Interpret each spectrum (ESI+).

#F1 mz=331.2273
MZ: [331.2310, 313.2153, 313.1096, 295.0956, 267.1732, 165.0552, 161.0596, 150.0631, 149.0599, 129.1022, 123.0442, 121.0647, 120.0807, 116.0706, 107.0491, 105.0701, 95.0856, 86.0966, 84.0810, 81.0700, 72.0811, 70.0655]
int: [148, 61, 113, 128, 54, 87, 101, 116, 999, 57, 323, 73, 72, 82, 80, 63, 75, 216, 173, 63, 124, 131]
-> By mass alone: 120.0807 C8H10N+, 116.0706 C5H10NO2+, 105.0701 C8H9+, 95.0856 C7H11+, 86.0966 C5H12N+, 84.0810 C5H10N+, 81.0700 C6H9+, 72.0811 C4H10N+, 70.0655 C4H8N+. Often a marker: 86.0966 (leucine or isoleucine immonium), 84.0810 (lysine or pipecolate immonium); isomers are possible. It comes off at 147 s.

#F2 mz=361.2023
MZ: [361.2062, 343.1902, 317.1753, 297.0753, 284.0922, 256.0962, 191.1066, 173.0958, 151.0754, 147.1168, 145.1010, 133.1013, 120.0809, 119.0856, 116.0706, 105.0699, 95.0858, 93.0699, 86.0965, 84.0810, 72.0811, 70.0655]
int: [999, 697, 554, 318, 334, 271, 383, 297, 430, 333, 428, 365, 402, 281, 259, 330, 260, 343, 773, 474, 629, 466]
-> Tentative formulas, best first: C22H25N4O+ 0.64. Top candidate: [M+H]+ of C22H24N4O. Under C22H25N4O+: peaks explained: 343.1902 C22H23N4+, 317.1753 C20H21N4+, 173.0958 C12H13O+, 147.1168 C11H15+, 145.1010 C11H13+, 133.1013 C10H13+, 120.0809 C8H10N+, 119.0856 C9H11+, 105.0699 C8H9+, 95.0858 C7H11+, 93.0699 C7H9+, 86.0965 C5H12N+, 84.0810 C5H10N+, 72.0811 C4H10N+, 70.0655 C4H8N+. It comes off at 149 s.

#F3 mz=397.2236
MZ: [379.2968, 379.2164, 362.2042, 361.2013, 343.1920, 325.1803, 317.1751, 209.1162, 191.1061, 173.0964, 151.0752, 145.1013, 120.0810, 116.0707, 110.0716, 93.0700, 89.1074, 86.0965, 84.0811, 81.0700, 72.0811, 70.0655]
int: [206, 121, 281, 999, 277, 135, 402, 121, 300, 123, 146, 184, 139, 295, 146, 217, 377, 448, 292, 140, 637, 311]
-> Precursor loses 2 H2O to 361.2013, 3 H2O to 343.1920. Tentative formulas, best first: C22H29N4O3+ 0.52. Top candidate: [M+H]+ of C22H28N4O3. Under C22H29N4O3+: main product ions: 361.2013 C22H25N4O+, 343.1920 C22H23N4+, 317.1751 C20H21N4+, 209.1162 C12H17O3+, 191.1061 C12H15O2+, 173.0964 C12H13O+, 151.0752 C9H11O2+, 145.1013 C11H13+, 120.0810 C8H10N+, 116.0707 C5H10NO2+, 110.0716 C5H8N3+, 93.0700 C7H9+, 89.1074 C4H13N2+, 86.0965 C5H12N+, 84.0811 C5H10N+, 81.0700 C6H9+, 72.0811 C4H10N+, 70.0655 C4H8N+. It comes off at 150 s.

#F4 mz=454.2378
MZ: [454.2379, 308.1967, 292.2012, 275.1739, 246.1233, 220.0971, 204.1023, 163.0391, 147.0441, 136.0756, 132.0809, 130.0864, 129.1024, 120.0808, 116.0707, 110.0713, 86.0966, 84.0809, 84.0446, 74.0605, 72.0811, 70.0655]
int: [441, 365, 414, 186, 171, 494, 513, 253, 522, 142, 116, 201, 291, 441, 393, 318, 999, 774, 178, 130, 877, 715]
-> By mass alone: 132.0809 C9H10N+, 120.0808 C8H10N+, 116.0707 C5H10NO2+, 86.0966 C5H12N+, 84.0809 C5H10N+, 84.0446 C4H6NO+, 74.0605 C3H8NO+, 72.0811 C4H10N+, 70.0655 C4H8N+. Often a marker: 120.0808 (phenylalanine immonium), 86.0966 (leucine or isoleucine immonium), 84.0809 (lysine or pipecolate immonium); isomers are possible. Tentative formulas, best first: C18H36N3O10+ 0.11. It comes off at 140 s.

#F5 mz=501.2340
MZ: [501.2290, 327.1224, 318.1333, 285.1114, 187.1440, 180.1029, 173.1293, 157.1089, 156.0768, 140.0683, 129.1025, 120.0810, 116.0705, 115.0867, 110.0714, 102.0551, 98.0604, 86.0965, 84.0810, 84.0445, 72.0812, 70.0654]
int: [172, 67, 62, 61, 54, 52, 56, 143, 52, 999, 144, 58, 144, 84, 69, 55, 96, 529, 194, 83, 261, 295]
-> By mass alone: 120.0810 C8H10N+, 116.0705 C5H10NO2+, 115.0867 C5H11N2O+, 102.0551 C4H8NO2+, 86.0965 C5H12N+, 84.0810 C5H10N+, 84.0445 C4H6NO+, 72.0812 C4H10N+, 70.0654 C4H8N+. Often a marker: 86.0965 (leucine or isoleucine immonium), 84.0810 (lysine or pipecolate immonium), 70.0654 (proline immonium); isomers are possible. It comes off at 155 s.

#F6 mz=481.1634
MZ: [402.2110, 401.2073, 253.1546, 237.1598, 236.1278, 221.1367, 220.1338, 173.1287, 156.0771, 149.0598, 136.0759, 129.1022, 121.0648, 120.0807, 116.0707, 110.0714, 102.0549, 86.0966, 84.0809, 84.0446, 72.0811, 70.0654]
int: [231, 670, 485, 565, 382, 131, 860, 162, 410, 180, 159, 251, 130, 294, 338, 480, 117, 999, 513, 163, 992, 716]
ann: [null, "C22H29N2O5+", "C13H21N2O3+", "C13H21N2O2+", "C13H18NO3+", null, "C13H18NO2+", "C8H17N2O2+", null, "C9H9O2+", "C8H10NO+", "C6H13N2O+", "C8H9O+", "C8H10N+", "C5H10NO2+", null, "C4H8NO2+", "C5H12N+", "C5H10N+", "C4H6NO+", "C4H10N+", "C4H8N+"]
-> C22H29N2O8S+; most likely C22H28N2O8S as [M+H]+. No structure assigned. It comes off at 143 s.

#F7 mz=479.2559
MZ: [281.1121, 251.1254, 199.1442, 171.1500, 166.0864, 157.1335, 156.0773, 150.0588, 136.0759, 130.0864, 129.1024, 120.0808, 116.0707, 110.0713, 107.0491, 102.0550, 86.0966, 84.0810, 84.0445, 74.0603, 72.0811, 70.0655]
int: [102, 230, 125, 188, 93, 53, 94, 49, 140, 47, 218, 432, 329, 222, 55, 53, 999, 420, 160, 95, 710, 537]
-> By mass alone: 171.1500 C9H19N2O+, 120.0808 C8H10N+, 116.0707 C5H10NO2+, 102.0550 C4H8NO2+, 86.0966 C5H12N+, 84.0810 C5H10N+, 84.0445 C4H6NO+, 74.0603 C3H8NO+, 72.0811 C4H10N+, 70.0655 C4H8N+. Often a marker: 120.0808 (phenylalanine immonium), 86.0966 (leucine or isoleucine immonium), 84.0810 (lysine or pipecolate immonium); isomers are possible. It comes off at 138 s.

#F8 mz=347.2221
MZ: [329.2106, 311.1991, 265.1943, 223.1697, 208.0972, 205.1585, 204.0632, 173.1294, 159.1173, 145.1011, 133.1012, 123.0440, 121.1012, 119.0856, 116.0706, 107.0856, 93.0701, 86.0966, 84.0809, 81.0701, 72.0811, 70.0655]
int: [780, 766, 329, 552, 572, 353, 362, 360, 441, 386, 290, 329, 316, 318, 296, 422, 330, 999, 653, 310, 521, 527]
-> Precursor loses H2O to 329.2106. By mass alone: 159.1173 C12H15+, 145.1011 C11H13+, 133.1012 C10H13+, 121.1012 C9H13+, 119.0856 C9H11+, 116.0706 C5H10NO2+, 107.0856 C8H11+, 93.0701 C7H9+, 86.0966 C5H12N+, 84.0809 C5H10N+, 81.0701 C6H9+, 72.0811 C4H10N+, 70.0655 C4H8N+. Often a marker: 86.0966 (leucine or isoleucine immonium), 84.0809 (lysine or pipecolate immonium), 70.0655 (proline immonium); isomers are possible. It comes off at 146 s.

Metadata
Sample origin: Mus musculus
Acquired on: Q Exactive
Study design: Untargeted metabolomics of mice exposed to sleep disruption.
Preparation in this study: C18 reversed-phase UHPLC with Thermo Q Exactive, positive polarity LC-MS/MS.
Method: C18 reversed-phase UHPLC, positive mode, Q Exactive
Treatment: sleep disruption (group not specified)
Strain: C57BL/6N
Dataset: ONR MouseStudy
Keywords: Sleep disruption
